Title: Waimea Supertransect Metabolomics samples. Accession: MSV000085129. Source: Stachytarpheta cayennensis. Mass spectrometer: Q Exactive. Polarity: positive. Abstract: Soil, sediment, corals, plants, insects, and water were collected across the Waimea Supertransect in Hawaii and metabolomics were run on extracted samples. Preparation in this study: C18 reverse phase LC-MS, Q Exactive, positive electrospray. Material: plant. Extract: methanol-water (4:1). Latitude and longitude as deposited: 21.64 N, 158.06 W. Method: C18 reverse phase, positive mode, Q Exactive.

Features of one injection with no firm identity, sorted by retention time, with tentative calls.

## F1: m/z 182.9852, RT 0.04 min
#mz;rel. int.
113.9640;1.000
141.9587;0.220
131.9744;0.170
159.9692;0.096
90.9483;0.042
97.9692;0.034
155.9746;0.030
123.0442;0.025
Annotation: Likely inorganic or metal-containing ion.

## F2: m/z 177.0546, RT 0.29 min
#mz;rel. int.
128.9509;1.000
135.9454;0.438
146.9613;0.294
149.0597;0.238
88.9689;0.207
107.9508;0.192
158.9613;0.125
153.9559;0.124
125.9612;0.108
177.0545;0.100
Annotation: Ion formula probably C10H9O3+. Some main peaks are unassigned, so the spectrum may be mixed.

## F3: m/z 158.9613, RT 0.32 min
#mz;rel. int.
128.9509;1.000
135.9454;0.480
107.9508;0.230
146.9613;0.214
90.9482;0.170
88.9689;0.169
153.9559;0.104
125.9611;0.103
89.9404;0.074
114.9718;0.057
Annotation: Likely inorganic or metal-containing ion.

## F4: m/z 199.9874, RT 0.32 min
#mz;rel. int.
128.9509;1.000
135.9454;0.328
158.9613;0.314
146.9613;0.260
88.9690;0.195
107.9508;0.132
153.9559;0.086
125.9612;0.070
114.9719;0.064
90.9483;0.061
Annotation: Likely inorganic or metal-containing ion.

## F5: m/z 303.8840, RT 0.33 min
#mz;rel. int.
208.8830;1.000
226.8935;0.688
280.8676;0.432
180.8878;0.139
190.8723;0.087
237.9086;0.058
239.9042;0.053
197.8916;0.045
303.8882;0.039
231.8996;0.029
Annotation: Likely inorganic or metal-containing ion.

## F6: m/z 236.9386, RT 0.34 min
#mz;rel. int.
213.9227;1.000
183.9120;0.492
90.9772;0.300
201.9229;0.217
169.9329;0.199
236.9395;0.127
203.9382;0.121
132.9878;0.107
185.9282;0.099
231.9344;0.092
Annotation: Likely inorganic or metal-containing ion.

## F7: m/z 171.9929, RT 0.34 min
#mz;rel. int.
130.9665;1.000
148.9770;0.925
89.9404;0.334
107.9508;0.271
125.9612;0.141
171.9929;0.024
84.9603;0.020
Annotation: Likely inorganic or metal-containing ion.

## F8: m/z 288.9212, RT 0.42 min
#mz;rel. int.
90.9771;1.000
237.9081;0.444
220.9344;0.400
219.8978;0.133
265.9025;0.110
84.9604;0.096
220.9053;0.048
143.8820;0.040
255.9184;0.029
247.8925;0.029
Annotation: Likely inorganic or metal-containing ion.

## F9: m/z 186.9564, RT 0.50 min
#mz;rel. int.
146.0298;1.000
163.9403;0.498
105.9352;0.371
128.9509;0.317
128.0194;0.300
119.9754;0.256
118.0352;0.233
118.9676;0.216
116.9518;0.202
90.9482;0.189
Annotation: Likely inorganic or metal-containing ion.

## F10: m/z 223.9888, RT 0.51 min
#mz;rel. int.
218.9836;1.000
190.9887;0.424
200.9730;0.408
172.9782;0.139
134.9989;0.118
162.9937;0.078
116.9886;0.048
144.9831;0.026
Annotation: Likely metal adduct ion.

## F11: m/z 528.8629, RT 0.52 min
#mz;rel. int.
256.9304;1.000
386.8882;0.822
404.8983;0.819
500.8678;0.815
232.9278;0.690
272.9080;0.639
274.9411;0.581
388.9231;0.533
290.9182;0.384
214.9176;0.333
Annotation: Likely inorganic or metal-containing ion.

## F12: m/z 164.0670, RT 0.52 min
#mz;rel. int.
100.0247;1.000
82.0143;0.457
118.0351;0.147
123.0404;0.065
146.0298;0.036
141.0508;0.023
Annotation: Probably not a sample metabolite as such: magnesium adduct ion, MgC6H10N3O+.

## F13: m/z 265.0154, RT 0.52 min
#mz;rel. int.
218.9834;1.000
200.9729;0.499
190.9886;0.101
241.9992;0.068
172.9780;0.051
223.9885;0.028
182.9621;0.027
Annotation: Likely metal adduct ion.

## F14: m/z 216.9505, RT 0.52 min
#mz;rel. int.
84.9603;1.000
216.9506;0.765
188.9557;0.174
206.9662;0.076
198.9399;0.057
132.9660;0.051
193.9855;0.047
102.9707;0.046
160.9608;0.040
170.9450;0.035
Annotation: Likely inorganic or metal-containing ion.

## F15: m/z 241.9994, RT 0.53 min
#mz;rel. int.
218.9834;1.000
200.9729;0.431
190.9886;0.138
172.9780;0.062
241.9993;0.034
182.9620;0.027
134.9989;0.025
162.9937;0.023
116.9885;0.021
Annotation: Likely inorganic or metal-containing ion.

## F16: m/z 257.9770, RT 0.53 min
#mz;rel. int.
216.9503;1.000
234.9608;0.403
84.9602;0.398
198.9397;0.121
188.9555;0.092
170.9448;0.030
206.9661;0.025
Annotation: Likely inorganic or metal-containing ion.

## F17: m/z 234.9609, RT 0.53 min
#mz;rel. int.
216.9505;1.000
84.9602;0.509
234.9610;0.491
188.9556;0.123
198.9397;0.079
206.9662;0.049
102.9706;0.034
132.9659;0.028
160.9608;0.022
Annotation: Likely inorganic or metal-containing ion.

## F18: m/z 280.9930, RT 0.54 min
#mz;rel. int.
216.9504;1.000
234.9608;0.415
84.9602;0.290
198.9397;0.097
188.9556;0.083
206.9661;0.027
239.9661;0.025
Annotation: Likely inorganic or metal-containing ion.

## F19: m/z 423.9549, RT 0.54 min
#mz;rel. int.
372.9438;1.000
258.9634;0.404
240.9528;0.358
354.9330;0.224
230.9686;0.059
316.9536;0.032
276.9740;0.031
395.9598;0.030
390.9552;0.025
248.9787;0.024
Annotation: Likely inorganic or metal-containing ion.

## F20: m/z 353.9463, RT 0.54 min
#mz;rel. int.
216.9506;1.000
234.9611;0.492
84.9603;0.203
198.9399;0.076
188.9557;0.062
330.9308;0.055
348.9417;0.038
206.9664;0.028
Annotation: Likely inorganic or metal-containing ion.

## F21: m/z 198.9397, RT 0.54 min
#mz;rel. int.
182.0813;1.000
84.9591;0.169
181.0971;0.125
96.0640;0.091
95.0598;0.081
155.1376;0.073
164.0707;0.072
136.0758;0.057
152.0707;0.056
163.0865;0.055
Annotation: Likely inorganic or metal-containing ion. This scan alone may not settle the call.

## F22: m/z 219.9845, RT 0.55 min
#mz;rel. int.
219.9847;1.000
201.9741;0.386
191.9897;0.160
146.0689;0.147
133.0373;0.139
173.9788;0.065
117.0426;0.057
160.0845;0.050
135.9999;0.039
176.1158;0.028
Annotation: Losses from the precursor: H2O to 201.9741, CO to 191.9897, CH2O2 to 173.9788. No confident formula. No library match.

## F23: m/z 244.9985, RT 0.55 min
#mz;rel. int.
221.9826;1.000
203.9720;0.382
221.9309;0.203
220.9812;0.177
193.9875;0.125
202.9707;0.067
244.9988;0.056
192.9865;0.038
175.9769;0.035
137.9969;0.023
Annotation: Likely inorganic or metal-containing ion.

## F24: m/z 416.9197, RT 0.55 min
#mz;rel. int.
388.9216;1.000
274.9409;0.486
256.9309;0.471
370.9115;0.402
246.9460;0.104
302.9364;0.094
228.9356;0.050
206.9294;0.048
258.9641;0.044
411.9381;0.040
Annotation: Likely inorganic or metal-containing ion.

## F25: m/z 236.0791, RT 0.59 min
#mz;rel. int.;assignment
149.0112;1.000;C5H6KN2O+
236.0794;0.872;C9H15KN3O2+ (precursor)
162.0427;0.366;C6H9KN3+
176.0585;0.195;C7H11KN3+
177.0663;0.155;
192.0898;0.113;C8H15KN3+
133.0161;0.031;
Annotation: Ion formula probably C9H15KN3O2+. This ion alone may not settle the call.

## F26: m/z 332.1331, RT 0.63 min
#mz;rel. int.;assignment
152.0706;1.000;C8H10NO2+
170.0811;0.756;C8H12NO3+
332.1337;0.293;C14H22NO8+ (precursor)
108.0812;0.242;C7H10N+
117.0549;0.183;C5H9O3+
153.0758;0.177;
314.1234;0.142;C14H20NO7+
99.0445;0.120;C5H7O2+
135.0652;0.104;C5H11O4+
134.0601;0.101;C8H8NO+
Annotation: Ion formula probably C14H22NO8+.

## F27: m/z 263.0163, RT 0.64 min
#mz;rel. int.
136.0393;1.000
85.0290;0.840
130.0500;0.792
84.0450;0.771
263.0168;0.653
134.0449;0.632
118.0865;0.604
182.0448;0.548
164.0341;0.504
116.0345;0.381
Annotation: Low-mass fragments fit 130.0500 C5H8NO3+, 116.0345 C4H6NO3+, 85.0290 C4H5O2+, 84.0450 C4H6NO+. Possible markers: 84.0450 (glutamate or glutamine fragment). No confident formula. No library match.

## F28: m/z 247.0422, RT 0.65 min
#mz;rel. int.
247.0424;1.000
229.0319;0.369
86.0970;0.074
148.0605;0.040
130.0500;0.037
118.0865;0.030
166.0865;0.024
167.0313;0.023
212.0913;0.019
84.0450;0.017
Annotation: Losses from the precursor: H2O to 229.0319. Ranked ion formulas (unconfirmed): C5H15N2O5S2+ (score 0.20, explains 68%). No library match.

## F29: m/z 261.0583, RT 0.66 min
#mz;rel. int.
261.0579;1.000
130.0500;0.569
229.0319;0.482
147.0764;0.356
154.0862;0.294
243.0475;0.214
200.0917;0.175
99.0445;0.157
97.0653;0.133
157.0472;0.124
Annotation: C8H14NaO8+; most likely C8H14O8 as [M+Na]+. No structure assigned.

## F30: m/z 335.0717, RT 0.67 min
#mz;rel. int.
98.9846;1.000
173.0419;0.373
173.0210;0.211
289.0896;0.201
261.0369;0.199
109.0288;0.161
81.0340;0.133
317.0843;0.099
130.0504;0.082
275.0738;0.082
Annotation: Low-mass fragments fit 130.0504 C5H8NO3+, 109.0288 C6H5O2+, 81.0340 C5H5O+. No confident formula. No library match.
